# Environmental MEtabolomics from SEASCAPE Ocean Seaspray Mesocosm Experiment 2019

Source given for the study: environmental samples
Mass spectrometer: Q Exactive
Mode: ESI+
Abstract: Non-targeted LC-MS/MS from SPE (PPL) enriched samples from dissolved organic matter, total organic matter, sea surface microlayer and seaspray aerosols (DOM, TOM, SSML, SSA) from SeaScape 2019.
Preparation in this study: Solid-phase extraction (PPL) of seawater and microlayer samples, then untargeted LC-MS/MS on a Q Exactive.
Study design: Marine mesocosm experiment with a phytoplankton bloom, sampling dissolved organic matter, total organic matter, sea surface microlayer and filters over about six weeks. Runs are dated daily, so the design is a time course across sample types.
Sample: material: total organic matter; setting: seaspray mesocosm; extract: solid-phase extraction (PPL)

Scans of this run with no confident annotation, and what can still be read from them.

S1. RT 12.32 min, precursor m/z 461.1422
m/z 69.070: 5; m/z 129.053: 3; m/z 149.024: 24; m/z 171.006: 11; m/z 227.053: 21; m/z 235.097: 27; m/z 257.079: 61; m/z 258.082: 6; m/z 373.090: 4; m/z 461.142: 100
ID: Likely formula C21H26O10 ([M+Na]+, ion C21H26NaO10+). Estimated probability 0.86.
Peak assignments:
461.142 = precursor
373.090 = C17H18NaO8+ (C4H8O2 lost)
257.079 = C13H14NaO4+
235.097 = C13H15O4+
227.053 = C8H12NaO6+
149.024 = C8H5O3+
129.053 = C4H10NaO3+
69.070 = C5H9+

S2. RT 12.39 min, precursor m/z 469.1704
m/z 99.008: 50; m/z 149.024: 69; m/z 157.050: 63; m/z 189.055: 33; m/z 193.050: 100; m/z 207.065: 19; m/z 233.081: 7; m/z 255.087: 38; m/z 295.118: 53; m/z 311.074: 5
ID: Likely formula C22H28O11 ([M+H]+, ion C22H29O11+). Estimated probability 0.85.
Peak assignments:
295.118 = C15H19O6+ (C7H10O5 lost)
255.087 = C12H15O6+
233.081 = C13H13O4+
207.065 = C11H11O4+
193.050 = C10H9O4+
189.055 = C11H9O3+
157.050 = C7H9O4+
149.024 = C8H5O3+
99.008 = C4H3O3+

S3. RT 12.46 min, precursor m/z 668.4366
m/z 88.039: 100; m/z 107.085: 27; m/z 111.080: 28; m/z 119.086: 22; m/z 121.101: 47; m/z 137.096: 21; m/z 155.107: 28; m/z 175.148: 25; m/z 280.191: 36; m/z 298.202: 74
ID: Tentative composition C36H62NO10+. Estimated probability 0.85.
Peak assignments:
298.202 = C16H28NO4+
280.191 = C16H26NO3+
175.148 = C13H19+
155.107 = C9H15O2+
137.096 = C9H13O+
121.101 = C9H13+
119.086 = C9H11+
111.080 = C7H11O+
107.085 = C8H11+
88.039 = C3H6NO2+

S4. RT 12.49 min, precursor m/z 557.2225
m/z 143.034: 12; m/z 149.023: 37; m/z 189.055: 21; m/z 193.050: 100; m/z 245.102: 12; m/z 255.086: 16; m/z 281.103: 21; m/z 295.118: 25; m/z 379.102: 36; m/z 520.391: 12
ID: Tentative composition C26H37O13+. Estimated probability 0.67.
Peak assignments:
379.102 = C18H19O9+ (C8H18O4 lost)
295.118 = C15H19O6+
281.103 = C14H17O6+
255.086 = C12H15O6+
245.102 = C11H17O6+
193.050 = C10H9O4+
189.055 = C11H9O3+
149.023 = C8H5O3+
143.034 = C6H7O4+

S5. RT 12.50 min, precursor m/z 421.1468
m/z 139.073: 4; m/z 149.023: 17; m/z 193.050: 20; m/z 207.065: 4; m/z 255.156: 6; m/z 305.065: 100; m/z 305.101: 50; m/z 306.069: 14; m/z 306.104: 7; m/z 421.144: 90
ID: Unassigned.

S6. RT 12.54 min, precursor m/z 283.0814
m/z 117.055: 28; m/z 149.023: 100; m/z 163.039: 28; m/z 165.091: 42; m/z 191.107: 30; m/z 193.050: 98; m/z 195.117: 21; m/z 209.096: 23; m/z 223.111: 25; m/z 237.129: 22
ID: Likely formula C13H14O7 ([M+H]+, ion C13H15O7+). Estimated probability 0.78.
Peak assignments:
193.050 = C10H9O4+ (C3H6O3 lost)
165.091 = C10H13O2+ (C3H2O5 lost)
163.039 = C9H7O3+ (C4H8O4 lost)
149.023 = C8H5O3+ (C5H10O4 lost)
117.055 = C5H9O3+ (C8H6O4 lost)

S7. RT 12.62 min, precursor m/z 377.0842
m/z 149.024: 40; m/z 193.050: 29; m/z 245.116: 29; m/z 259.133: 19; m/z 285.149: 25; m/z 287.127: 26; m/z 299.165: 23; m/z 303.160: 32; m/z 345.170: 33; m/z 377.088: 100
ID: Unassigned.

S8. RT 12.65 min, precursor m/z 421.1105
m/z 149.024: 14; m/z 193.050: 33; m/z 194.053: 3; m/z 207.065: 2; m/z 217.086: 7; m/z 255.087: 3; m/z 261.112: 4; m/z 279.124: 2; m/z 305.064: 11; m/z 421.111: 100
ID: Likely formula C18H22O10 ([M+Na]+, ion C18H22NaO10+). This ion alone may not settle the call. Estimated probability 0.88.
Peak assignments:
421.111 = precursor
305.064 = C13H14NaO7+ (C5H8O3 lost)
261.112 = C15H17O4+ (C3H5NaO6 lost)
255.087 = C12H15O6+ (C6H7NaO4 lost)
217.086 = C13H13O3+
207.065 = C11H11O4+
193.050 = C10H9O4+
149.024 = C8H5O3+

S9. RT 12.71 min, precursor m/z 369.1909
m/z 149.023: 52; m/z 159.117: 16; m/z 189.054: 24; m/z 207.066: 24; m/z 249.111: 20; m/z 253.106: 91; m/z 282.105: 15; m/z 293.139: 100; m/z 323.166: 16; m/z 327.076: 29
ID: Likely formula C19H28O7 ([M+H]+, ion C19H29O7+). Estimated probability 0.80.
Peak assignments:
293.139 = C16H21O5+ (C3H8O2 lost)
207.066 = C11H11O4+ (C8H18O3 lost)
189.054 = C11H9O3+ (C8H20O4 lost)
159.117 = C12H15+
149.023 = C8H5O3+

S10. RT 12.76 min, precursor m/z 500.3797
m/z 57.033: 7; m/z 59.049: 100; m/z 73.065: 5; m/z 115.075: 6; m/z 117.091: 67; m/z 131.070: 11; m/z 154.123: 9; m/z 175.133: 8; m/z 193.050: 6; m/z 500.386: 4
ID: Likely PPG (8), CC(O)COC(C)COC(C)COC(C)COC(C)COC(C)COC(C)COC(C)CO (C24H50O9, [M+NH4]+). Class: Organooxygen compounds. Estimated probability 0.71.
Ranked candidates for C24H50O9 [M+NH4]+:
0.71 PPG (8), CC(O)COC(C)COC(C)COC(C)COC(C)COC(C)COC(C)COC(C)CO
0.06 CC(O)COC(C)COC(C)COC(C)COCC(C)OCC(C)OCC(C)OCC(C)O
0.23 not listed
Peak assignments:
175.133 = C9H19O3+
154.123 = C9H16NO+
131.070 = C6H11O3+
117.091 = C6H13O2+
115.075 = C6H11O2+
73.065 = C4H9O+
59.049 = C3H7O+
57.033 = C3H5O+

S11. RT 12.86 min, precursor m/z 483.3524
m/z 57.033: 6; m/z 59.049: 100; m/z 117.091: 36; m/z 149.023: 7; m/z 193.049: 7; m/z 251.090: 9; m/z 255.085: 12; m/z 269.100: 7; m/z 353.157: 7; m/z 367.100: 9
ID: Likely PPG (8), CC(O)COC(C)COC(C)COC(C)COC(C)COC(C)COC(C)COC(C)CO (C24H50O9, [M+H]+). Class: Organooxygen compounds. Estimated probability 0.79.
Ranked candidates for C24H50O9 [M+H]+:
0.79 PPG (8), CC(O)COC(C)COC(C)COC(C)COC(C)COC(C)COC(C)COC(C)CO
0.04 CC(O)COC(C)COC(C)COC(C)COCC(C)OCC(C)OCC(C)OCC(C)O
0.17 not listed
Peak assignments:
149.023 = C8H5O3+
117.091 = C6H13O2+
59.049 = C3H7O+
57.033 = C3H5O+

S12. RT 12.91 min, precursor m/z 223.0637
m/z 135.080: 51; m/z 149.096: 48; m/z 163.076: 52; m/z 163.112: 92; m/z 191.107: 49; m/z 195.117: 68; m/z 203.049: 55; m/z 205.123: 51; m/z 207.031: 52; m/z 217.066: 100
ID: By mass alone: 135.080 C9H11O+.

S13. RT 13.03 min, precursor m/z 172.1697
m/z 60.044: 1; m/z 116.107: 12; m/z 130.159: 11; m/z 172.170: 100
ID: Likely N,N-Dibutylacetamide, CCCCN(CCCC)C(C)=O (C10H21NO, [M+H]+). Estimated probability 0.71.
Ranked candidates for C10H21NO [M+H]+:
0.71 N,N-Dibutylacetamide, CCCCN(CCCC)C(C)=O
0.29 not listed
Peak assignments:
172.170 = precursor
130.159 = C8H20N+ (C2H2O lost)
116.107 = C6H14NO+ from *N(CCCC)C(C)=O
60.044 = C2H6NO+ (C8H16 lost)

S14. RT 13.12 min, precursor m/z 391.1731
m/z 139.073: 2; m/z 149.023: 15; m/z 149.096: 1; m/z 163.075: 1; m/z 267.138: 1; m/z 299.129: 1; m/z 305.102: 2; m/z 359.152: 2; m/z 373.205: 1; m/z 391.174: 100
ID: Tentative composition C19H28NaO7+. Estimated probability 0.57.
Peak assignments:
391.174 = precursor
267.138 = C18H19O2+ (CH9NaO5 lost)
163.075 = C10H11O2+
149.096 = C10H13O+
149.023 = C8H5O3+
139.073 = C6H12NaO2+

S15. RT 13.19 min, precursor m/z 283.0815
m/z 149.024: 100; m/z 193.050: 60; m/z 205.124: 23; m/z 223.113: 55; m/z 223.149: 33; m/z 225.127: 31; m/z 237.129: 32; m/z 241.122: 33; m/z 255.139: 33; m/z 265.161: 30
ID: Likely formula C13H14O7 ([M+H]+, ion C13H15O7+).
